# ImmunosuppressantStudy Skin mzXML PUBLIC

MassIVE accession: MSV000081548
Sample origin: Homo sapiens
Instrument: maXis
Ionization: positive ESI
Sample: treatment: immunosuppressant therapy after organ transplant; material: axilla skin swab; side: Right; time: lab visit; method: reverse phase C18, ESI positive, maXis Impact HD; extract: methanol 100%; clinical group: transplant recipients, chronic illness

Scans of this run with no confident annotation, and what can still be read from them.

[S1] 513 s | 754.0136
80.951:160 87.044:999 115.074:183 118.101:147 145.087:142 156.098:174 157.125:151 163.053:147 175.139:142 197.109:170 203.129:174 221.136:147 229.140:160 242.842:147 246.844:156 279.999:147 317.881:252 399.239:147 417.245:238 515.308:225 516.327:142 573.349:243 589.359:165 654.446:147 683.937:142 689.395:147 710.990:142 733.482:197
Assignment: Small ions: 145.087 C7H13O3+, 87.044 C4H7O2+.

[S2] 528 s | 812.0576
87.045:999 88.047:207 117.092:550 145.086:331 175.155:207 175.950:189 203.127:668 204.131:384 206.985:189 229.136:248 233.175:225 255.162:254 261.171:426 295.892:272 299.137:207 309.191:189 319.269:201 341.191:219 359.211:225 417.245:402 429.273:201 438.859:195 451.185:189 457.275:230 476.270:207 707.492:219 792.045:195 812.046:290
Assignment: Small ions: 117.092 C6H13O2+, 87.045 C4H7O2+.

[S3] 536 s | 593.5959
90.980:42 94.042:42 100.953:48 115.144:55 152.959:44 165.056:55 168.995:48 179.078:45 210.885:46 251.128:44 263.959:59 274.086:42 282.280:58[C18H36NO+] 283.268:52 309.325:145[C20H41N2+] 310.309:999[C20H40NO+] 311.311:183 311.882:44 322.286:44 323.145:55 327.335:197[C20H43N2O+] 328.338:104 338.337:53 411.362:60 454.978:46 590.396:46 590.737:63 591.751:42
Assignment: C38H77N2O2+; most likely C38H76N2O2 as [M+H]+. No structure assigned. A better scan would help confirm this. Estimated probability 0.72.
Chance of each structure for C38H76N2O2 [M+H]+: CCCCCCCCCCCCCCCCCC(=O)NCCNC(=O)CCCCCCCCCCCCCCCCC (0.39); CC(C)CCCCCCCCCCCCCCC(=O)NCCNC(=O)CCCCCCCCCCCCCCC(C)C (0.06); other (0.55)
